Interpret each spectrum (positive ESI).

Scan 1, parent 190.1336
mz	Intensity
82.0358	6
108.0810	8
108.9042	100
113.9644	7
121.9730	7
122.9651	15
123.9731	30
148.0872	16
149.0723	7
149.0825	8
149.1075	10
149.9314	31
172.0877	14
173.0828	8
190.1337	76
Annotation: Mass differences fit C3H6 to 148.0872. Eluted at 5.1 min.

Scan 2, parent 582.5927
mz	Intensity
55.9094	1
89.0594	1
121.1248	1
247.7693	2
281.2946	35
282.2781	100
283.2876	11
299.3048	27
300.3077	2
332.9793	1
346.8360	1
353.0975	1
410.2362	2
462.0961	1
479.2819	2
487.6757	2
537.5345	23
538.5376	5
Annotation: Tentative composition C36H76N3O2+. Estimated probability 0.58. Eluted at 4.5 min.
Assigned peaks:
- 537.5345 = C34H69N2O2+
- 299.3048 = C18H39N2O+
- 282.2781 = C18H36NO+
- 281.2946 = C18H37N2+
Structure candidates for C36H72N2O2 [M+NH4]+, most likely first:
- N-[2-(hexadecanoylamino)ethyl]octadecanamide, CCCCCCCCCCCCCCCCCC(=O)NCCNC(=O)CCCCCCCCCCCCCCC, p=16%
- something else, p=84%

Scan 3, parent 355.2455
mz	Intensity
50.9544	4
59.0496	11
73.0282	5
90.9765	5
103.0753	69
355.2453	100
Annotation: Candidate ion formulas, none certain: C20H35O5+ (score 0.26, explains 77%). Eluted at 5.5 min.

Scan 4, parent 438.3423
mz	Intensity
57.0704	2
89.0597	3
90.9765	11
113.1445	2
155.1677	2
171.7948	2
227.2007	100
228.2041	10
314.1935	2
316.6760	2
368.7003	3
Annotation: [M+NH4]+ of C22H44O7; a weak lead is CCCCCCCCCCCC(=O)OCCOCCOCCOCCOCCO or something close to it. Likely class: Fatty Acyls. Estimated probability 0.52. Eluted at 5.3 min.
Assigned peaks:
- 227.2007 = C14H27O2+
Structure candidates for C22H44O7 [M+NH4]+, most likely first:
- CCCCCCCCCCCC(=O)OCCOCCOCCOCCOCCO, p=43%
- something else, p=57%

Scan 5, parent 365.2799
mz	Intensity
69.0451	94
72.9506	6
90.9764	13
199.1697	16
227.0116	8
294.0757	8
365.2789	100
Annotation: Tentative composition C21H37N2O3+. Estimated probability 0.62. Eluted at 5.3 min.
Assigned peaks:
- 365.2789 = C21H37N2O3+ precursor
- 199.1697 = C12H23O2+
- 69.0451 = C3H5N2+

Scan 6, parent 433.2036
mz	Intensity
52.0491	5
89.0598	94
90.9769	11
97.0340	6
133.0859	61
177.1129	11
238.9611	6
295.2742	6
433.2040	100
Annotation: Candidate ion formulas, none certain: C24H33O5S+ (score 0.23, explains 62%); C18H34NaO10+ (score 0.21, explains 62%); C20H33O10+ (score 0.08, explains 62%). Eluted at 5.3 min.

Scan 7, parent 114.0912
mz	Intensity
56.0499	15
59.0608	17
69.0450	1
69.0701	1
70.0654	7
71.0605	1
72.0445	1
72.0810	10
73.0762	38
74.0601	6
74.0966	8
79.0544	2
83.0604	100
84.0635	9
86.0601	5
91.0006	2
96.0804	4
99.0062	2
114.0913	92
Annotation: Ion C6H12NO+, likely [M+H]+ of C6H11NO; structure open. Eluted at 4.6 min.

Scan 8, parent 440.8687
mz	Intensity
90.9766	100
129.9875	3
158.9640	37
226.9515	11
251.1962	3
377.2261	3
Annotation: Likely inorganic or metal-containing ion. Estimated probability 0.80. Eluted at 5.1 min.

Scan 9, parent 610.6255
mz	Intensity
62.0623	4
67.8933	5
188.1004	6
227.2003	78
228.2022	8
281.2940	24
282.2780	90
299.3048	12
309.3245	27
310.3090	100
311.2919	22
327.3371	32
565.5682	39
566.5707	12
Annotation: Candidate ion formulas, none certain: C38H80N3O2+ (score 0.09, explains 75%). Mass differences fit C2H7N to 565.5682. Eluted at 5.5 min.

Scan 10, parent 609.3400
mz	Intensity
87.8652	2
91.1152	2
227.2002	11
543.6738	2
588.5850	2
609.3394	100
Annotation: [M+Na]+ of C34H50O8, probably Cc1cc(CCC(=O)OCCOCCOCCOC(=O)CCc2cc(C)c(O)c(C(C)(C)C)c2)cc(C(C)(C)C)c1O. Likely class: Benzene and substituted derivatives. Another ion of the same compound would help confirm this. Estimated probability 0.73. Eluted at 5.1 min.
Assigned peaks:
- 609.3394 = C34H50NaO8+ precursor
- 227.2002 = C14H27O2+

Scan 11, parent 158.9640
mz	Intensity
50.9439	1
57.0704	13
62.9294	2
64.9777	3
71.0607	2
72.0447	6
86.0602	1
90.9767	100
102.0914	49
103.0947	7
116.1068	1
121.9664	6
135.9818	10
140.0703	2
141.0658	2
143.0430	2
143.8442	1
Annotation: Likely inorganic or metal-containing ion. Estimated probability 0.80. Eluted at 5.2 min.

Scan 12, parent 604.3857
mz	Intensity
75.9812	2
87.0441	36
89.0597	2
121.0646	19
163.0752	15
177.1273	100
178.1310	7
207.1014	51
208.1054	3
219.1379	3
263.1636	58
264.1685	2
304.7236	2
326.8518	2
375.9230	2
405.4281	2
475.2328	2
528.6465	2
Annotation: [M+NH4]+ of C34H50O8; best candidate, uncertain: Cc1cc(CCC(=O)OCCOCCOCCOC(=O)CCc2cc(C)c(O)c(C(C)(C)C)c2)cc(C(C)(C)C)c1O. Likely class: Benzene and substituted derivatives. Estimated probability 0.62. Eluted at 5.5 min.
Assigned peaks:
- 263.1636 = C16H23O3+
- 207.1014 = C12H15O3+
- 177.1273 = C12H17O+
- 163.0752 = C10H11O2+
- 121.0646 = C8H9O+
- 87.0441 = C4H7O2+
Structure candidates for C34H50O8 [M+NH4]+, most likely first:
- Cc1cc(CCC(=O)OCCOCCOCCOC(=O)CCc2cc(C)c(O)c(C(C)(C)C)c2)cc(C(C)(C)C)c1O, p=62%
- something else, p=38%

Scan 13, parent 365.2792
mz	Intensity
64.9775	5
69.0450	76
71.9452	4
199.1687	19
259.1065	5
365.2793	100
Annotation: Tentative composition C21H37N2O3+. Estimated probability 0.89. Eluted at 4.6 min.
Assigned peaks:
- 365.2793 = C21H37N2O3+ precursor
- 199.1687 = C12H23O2+
- 69.0450 = C3H5N2+

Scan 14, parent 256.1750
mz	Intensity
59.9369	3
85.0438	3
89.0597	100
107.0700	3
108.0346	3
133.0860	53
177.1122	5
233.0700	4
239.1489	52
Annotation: [M+NH4]+ of C10H22O6; best candidate, uncertain: pentaethylene glycol, OCCOCCOCCOCCOCCO. Likely class: Organooxygen compounds. Estimated probability 0.64. Eluted at 4.9 min.
Assigned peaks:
- 239.1489 = C10H23O6+
- 177.1122 = C8H17O4+
- 133.0860 = C6H13O3+
- 89.0597 = C4H9O2+
Structure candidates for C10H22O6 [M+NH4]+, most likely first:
- pentaethylene glycol, OCCOCCOCCOCCOCCO, p=64%
- something else, p=36%

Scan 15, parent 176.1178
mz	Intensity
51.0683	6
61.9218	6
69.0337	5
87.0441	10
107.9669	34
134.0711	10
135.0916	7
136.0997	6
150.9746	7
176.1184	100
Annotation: The ion is C10H14N3+. A better scan would help confirm this. Eluted at 4.5 min.

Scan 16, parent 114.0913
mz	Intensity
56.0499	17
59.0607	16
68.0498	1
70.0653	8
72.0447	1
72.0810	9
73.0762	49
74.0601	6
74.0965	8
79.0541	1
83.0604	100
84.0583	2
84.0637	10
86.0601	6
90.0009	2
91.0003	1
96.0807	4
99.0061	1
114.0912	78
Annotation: Ion C6H12NO+, likely [M+H]+ of C6H11NO; structure open. Some main peaks are unassigned, so the spectrum may be mixed. Eluted at 5.4 min.

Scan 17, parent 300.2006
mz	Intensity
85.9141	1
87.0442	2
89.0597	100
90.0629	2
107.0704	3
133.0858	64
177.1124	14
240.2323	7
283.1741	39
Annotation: [M+NH4]+ of C12H26O7; best candidate, uncertain: Hexaethylene glycol, OCCOCCOCCOCCOCCOCCO. Likely class: Organooxygen compounds. Estimated probability 0.53. Eluted at 5.0 min.
Assigned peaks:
- 283.1741 = C12H27O7+
- 133.0858 = C6H13O3+
- 89.0597 = C4H9O2+
Structure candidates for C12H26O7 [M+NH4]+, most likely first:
- Hexaethylene glycol, OCCOCCOCCOCCOCCOCCO, p=53%
- something else, p=47%

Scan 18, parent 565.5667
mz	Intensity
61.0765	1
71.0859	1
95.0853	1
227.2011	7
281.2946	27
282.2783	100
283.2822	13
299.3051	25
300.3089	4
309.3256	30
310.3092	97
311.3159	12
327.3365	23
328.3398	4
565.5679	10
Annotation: [M+H]+ of C36H72N2O2; a weak lead is N-[2-(hexadecanoylamino)ethyl]octadecanamide, CCCCCCCCCCCCCCCCCC(=O)NCCNC(=O)CCCCCCCCCCCCCCC or something close to it. Likely class: Fatty Acyls. Estimated probability 0.52. Eluted at 5.4 min.
Assigned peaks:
- 565.5679 = C36H73N2O2+ precursor
- 327.3365 = C20H43N2O+
- 310.3092 = C20H40NO+
- 309.3256 = C20H41N2+
- 299.3051 = C18H39N2O+
- 282.2783 = C18H36NO+
- 281.2946 = C18H37N2+
- 227.2011 = C14H27O2+
Structure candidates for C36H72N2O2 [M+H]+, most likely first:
- N-[2-(hexadecanoylamino)ethyl]octadecanamide, CCCCCCCCCCCCCCCCCC(=O)NCCNC(=O)CCCCCCCCCCCCCCC, p=43%
- something else, p=57%

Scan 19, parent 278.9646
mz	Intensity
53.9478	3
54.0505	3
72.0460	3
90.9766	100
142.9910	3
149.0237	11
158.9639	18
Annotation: Likely inorganic or metal-containing ion. Estimated probability 0.80. Eluted at 4.7 min.

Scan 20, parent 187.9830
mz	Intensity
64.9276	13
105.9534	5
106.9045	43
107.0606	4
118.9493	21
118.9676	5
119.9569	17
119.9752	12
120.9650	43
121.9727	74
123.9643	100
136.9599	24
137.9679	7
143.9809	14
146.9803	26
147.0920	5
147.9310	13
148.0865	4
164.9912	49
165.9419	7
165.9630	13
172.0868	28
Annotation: Likely inorganic or metal-containing ion. Estimated probability 0.80. Eluted at 5.5 min.

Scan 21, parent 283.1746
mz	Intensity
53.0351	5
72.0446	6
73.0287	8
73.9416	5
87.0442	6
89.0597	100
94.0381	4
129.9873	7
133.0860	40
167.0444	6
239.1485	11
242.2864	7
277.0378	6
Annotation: [M+H]+ of C12H26O7; probably Hexaethylene glycol, OCCOCCOCCOCCOCCOCCO or a near isomer. Likely class: Organooxygen compounds. Estimated probability 0.84. Eluted at 4.7 min.
Assigned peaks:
- 239.1485 = C10H23O6+
- 133.0860 = C6H13O3+
- 89.0597 = C4H9O2+
- 87.0442 = C4H7O2+
- 73.0287 = C3H5O2+
Structure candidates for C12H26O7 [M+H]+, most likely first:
- Hexaethylene glycol, OCCOCCOCCOCCOCCOCCO, p=43%
- something else, p=57%

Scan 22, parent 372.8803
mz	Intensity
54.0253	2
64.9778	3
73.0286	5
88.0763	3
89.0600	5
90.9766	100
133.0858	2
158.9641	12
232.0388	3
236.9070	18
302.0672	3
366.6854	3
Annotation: Likely inorganic or metal-containing ion. Estimated probability 0.80. Eluted at 4.8 min.

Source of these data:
MS platform: Q Exactive
Sample metadata: run type: blank; method: Luna 1.6 um C18 PS
Title: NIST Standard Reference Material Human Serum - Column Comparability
